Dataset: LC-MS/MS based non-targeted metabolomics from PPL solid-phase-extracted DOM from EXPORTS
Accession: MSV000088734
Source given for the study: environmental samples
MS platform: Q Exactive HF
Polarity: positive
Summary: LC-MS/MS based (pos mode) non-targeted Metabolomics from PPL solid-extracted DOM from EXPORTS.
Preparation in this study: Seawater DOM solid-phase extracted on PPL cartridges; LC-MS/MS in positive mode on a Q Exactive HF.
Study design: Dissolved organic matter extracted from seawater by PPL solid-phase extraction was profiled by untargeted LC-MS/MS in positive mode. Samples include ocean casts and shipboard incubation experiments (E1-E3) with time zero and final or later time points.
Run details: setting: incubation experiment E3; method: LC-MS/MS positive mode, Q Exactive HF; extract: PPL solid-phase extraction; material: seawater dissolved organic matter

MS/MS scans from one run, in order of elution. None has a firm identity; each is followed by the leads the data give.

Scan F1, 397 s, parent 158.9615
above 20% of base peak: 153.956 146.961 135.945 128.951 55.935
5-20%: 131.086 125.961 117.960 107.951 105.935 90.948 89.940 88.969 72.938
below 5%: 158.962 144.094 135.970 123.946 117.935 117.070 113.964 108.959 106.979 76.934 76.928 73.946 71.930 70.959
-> Reads as inorganic or metal-containing ion. Confidence 0.80.

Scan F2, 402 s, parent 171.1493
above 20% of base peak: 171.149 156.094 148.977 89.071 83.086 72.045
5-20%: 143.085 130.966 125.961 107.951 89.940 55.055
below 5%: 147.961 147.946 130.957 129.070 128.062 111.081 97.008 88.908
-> [M+H]+ of C9H18N2O; best candidate, uncertain: 3-Cyclohexyl-1,1-dimethylurea, CN(C)C(=O)NC1CCCCC1. Confidence 0.55.
Ranked candidates for C9H18N2O [M+H]+: 3-Cyclohexyl-1,1-dimethylurea, CN(C)C(=O)NC1CCCCC1 (0.55) | other (0.45)
Peaks: 171.149 C9H19N2O+ precursor | 89.071 C3H9N2O+ (C6H10 lost) | 83.086 C6H11+ (C3H8N2O lost) | 72.045 C3H6NO+ (C6H13N lost) | 55.055 C4H7+

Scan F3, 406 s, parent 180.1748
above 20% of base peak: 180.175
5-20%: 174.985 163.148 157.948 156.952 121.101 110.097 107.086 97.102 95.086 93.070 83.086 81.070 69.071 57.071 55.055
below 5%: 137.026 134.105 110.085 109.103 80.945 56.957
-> C12H22N+; most likely C12H21N as [M+H]+. No structure assigned. Confidence 0.87.
Peaks: 180.175 C12H22N+ precursor | 163.148 C12H19+ (NH3 lost) | 121.101 C9H13+ (C3H9N lost) | 110.097 C7H12N+ (C5H10 lost) | 107.086 C8H11+ (C4H11N lost) | 97.102 C7H13+ (C5H9N lost) | 95.086 C7H11+ (C5H11N lost) | 93.070 C7H9+ (C5H13N lost) | 83.086 C6H11+ (C6H11N lost) | 81.070 C6H9+ (C6H13N lost) | 69.071 C5H9+ | 57.071 C4H9+ | 55.055 C4H7+

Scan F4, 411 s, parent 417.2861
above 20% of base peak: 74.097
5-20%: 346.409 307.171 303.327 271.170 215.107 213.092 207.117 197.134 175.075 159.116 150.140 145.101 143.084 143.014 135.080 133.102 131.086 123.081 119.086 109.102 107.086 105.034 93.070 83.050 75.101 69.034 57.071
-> Fragments with one fitting formula: 145.101 C11H13+, 135.080 C9H11O+, 133.102 C10H13+, 131.086 C10H11+, 123.081 C8H11O+, 119.086 C9H11+, 107.086 C8H11+, 93.070 C7H9+, 83.050 C5H7O+, 74.097 C4H12N+, 69.034 C4H5O+. Tentative formulas, best first: C23H37N4O3+ (score 0.24, explains 60%).

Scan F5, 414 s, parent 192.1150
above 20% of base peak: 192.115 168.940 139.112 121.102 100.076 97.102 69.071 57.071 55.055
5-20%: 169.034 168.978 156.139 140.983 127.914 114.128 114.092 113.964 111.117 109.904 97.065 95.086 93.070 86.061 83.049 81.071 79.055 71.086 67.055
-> Losses from the precursor: HCl to 156.139. Fragments with one fitting formula: 156.139 C9H18NO+, 139.112 C9H15O+, 121.102 C9H13+, 114.128 C7H16N+, 114.092 C6H12NO+, 111.117 C8H15+, 100.076 C5H10NO+, 97.102 C7H13+, 97.065 C6H9O+, 95.086 C7H11+, 93.070 C7H9+, 83.049 C5H7O+, 81.071 C6H9+, 79.055 C6H7+, 71.086 C5H11+, 69.071 C5H9+, 67.055 C5H7+, 57.071 C4H9+.

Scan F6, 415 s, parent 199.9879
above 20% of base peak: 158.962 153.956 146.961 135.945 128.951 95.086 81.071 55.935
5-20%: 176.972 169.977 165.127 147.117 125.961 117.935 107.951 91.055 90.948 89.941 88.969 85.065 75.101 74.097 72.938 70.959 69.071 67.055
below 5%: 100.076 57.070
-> Reads as inorganic or metal-containing ion. Confidence 0.80.

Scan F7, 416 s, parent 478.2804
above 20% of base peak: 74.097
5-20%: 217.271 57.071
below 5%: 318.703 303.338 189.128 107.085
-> Best ion formula, uncertain: C26H40NO7+. A better scan would help confirm this. Confidence 0.82.
Peaks: 74.097 C4H12N+ | 57.071 C4H9+

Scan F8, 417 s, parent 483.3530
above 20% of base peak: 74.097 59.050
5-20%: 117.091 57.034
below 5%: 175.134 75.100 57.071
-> Likely PPG (8), CC(O)COC(C)COC(C)COC(C)COC(C)COC(C)COC(C)COC(C)CO or a close isomer (C24H50O9, [M+H]+). Likely class: Organooxygen compounds. Confidence 0.78.
Ranked candidates for C24H50O9 [M+H]+: PPG (8), CC(O)COC(C)COC(C)COC(C)COC(C)COC(C)COC(C)COC(C)CO (0.43) | CC(O)COC(C)COC(C)COC(C)COCC(C)OCC(C)OCC(C)OCC(C)O (0.06) | other (0.51)
Peaks: 117.091 C6H13O2+ | 59.050 C3H7O+ | 57.034 C3H5O+

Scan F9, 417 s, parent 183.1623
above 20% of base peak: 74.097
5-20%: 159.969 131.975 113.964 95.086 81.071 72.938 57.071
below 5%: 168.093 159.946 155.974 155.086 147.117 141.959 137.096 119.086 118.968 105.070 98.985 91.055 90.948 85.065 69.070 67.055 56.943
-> Fragments with one fitting formula: 74.097 C4H12N+.

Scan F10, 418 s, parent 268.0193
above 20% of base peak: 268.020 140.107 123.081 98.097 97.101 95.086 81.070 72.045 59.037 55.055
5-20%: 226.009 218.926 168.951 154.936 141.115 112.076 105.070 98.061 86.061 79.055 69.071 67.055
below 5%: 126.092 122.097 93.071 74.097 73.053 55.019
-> No confident match or formula.

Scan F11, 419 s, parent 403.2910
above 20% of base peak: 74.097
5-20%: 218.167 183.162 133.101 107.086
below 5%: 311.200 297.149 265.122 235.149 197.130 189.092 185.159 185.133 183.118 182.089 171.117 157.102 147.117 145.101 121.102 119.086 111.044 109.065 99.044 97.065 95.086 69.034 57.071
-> Fragments with one fitting formula: 133.101 C10H13+, 107.086 C8H11+, 74.097 C4H12N+. Tentative formulas, best first: C19H39N4O5+ (score 0.16, explains 69%).

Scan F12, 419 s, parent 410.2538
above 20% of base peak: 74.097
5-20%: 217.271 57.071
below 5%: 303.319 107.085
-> Best ion formula, uncertain: C22H36NO6+. Confidence 0.68.
Ranked candidates for C22H35NO6 [M+H]+: CCCCNC(=O)C1OC2OC3(CCCCC3)OC2C2OC3(CCCCC3)OC12 (0.25) | other (0.75)
Peaks: 74.097 C4H12N+ | 57.071 C4H9+

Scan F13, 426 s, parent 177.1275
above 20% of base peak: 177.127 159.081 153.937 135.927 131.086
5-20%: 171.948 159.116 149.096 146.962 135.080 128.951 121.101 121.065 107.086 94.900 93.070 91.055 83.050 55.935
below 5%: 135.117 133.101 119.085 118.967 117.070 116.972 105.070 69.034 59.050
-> C12H17O+; most likely C12H16O as [M+H]+. No structure assigned. Some main peaks are unassigned, so the spectrum may be mixed.

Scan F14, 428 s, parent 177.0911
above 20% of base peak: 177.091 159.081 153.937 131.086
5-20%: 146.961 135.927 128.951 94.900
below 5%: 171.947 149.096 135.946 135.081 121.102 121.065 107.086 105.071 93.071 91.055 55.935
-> C11H13O2+; most likely C11H12O2 as [M+H]+. No structure assigned. Confidence 0.85.
Peaks: 177.091 C11H13O2+ precursor | 159.081 C11H11O+ (H2O lost) | 131.086 C10H11+ (CH2O2 lost)

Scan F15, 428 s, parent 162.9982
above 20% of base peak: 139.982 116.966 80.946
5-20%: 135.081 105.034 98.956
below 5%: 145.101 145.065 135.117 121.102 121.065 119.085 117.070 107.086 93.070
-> Reads as inorganic or metal-containing ion. A better scan would help confirm this. Confidence 0.78.
